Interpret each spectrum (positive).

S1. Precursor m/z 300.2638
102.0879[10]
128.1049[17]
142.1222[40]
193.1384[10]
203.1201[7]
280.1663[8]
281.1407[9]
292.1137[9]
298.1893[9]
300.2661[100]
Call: By mass alone: 142.1222 C8H16NO+. Retention 2.4 min.

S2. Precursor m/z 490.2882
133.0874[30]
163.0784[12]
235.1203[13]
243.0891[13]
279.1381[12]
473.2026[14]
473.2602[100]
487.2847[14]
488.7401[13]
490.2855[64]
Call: Mass differences fit NH3 to 473.2602. Retention 2.6 min.

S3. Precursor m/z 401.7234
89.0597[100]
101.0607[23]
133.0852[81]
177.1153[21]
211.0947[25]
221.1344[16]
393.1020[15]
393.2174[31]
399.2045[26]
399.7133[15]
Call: By mass alone: 133.0852 C6H13O3+, 89.0597 C4H9O2+. Commonly read as 133.0852 (polyethylene glycol unit), 89.0597 (polyethylene glycol unit), though other structures fit. Retention 3.0 min.

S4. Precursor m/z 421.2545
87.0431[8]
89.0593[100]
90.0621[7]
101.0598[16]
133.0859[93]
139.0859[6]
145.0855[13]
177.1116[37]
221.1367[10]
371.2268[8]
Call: Candidate ion formulas, none certain: C19H37N2O8+, score 0.51. Assuming C19H37N2O8+: fragment formulas: 177.1116 C8H17O4+, 145.0855 C7H13O3+, 139.0859 C7H11N2O+, 133.0859 C6H13O3+, 101.0598 C5H9O2+, 89.0593 C4H9O2+, 87.0431 C4H7O2+. Retention 3.0 min.

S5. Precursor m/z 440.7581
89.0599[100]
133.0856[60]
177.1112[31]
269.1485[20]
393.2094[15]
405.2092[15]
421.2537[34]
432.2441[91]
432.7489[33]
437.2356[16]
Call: By mass alone: 133.0856 C6H13O3+, 89.0599 C4H9O2+. Commonly read as 133.0856 (polyethylene glycol unit), 89.0599 (polyethylene glycol unit), though other structures fit. Retention 3.0 min.

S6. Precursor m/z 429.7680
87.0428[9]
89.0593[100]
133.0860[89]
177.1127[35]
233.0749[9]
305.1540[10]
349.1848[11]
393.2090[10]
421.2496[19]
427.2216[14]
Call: By mass alone: 133.0860 C6H13O3+, 89.0593 C4H9O2+. Commonly read as 133.0860 (polyethylene glycol unit), 89.0593 (polyethylene glycol unit), though other structures fit. Retention 3.0 min.

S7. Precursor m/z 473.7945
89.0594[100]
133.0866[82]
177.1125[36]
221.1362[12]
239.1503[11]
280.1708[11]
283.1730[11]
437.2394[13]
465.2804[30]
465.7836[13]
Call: By mass alone: 89.0594 C4H9O2+. Commonly read as 89.0594 (polyethylene glycol unit), though other structures fit. Retention 3.1 min.

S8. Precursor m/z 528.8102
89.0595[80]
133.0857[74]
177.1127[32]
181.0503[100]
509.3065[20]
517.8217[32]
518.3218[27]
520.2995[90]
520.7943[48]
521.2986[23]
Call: By mass alone: 133.0857 C6H13O3+, 89.0595 C4H9O2+. Commonly read as 133.0857 (polyethylene glycol unit), 89.0595 (polyethylene glycol unit), though other structures fit. Retention 3.2 min.

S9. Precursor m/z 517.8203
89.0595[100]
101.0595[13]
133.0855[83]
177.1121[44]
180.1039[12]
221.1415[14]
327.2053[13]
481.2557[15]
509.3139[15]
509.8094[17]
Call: By mass alone: 133.0855 C6H13O3+, 101.0595 C5H9O2+, 89.0595 C4H9O2+. Commonly read as 133.0855 (polyethylene glycol unit), 89.0595 (polyethylene glycol unit), though other structures fit. Retention 3.2 min.

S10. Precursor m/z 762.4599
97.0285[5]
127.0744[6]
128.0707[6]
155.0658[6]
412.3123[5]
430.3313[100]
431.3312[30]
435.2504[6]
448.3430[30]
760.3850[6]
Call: By mass alone: 128.0707 C6H10NO2+, 97.0285 C5H5O2+. Retention 3.5 min.

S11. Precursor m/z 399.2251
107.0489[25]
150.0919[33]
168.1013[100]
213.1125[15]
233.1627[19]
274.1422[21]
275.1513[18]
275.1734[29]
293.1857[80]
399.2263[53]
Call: By mass alone: 107.0489 C7H7O+. Retention 3.9 min.

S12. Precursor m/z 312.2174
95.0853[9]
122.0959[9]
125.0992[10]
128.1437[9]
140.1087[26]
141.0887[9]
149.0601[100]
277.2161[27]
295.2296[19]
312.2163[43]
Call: By mass alone: 122.0959 C8H12N+, 95.0853 C7H11+. Retention 4.0 min.

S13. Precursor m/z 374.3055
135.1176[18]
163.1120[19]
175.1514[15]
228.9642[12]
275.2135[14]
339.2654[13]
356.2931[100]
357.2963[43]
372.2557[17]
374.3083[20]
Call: C24H40NO2+; most likely C24H39NO2 as [M+H]+. No structure assigned. Retention 4.4 min.

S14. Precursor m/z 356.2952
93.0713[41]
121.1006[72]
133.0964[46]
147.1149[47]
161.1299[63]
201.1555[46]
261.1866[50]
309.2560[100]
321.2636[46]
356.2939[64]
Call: By mass alone: 133.0964 C5H13N2O2+, 121.1006 C9H13+. Retention 4.8 min.

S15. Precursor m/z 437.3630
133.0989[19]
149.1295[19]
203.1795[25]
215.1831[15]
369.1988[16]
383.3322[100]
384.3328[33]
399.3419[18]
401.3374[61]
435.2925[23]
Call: Tentative composition C27H49O4+. Another ion of the same compound would help confirm this. Retention 5.2 min.

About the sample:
Species: Homo sapiens
Instrument: maXis
Preparation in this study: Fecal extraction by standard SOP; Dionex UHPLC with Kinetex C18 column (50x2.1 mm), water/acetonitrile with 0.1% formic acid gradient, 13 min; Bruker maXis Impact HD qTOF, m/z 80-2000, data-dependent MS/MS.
Material: feces
Title: Danone fermentation study
Tags: fecal, fermentation, fermented foods
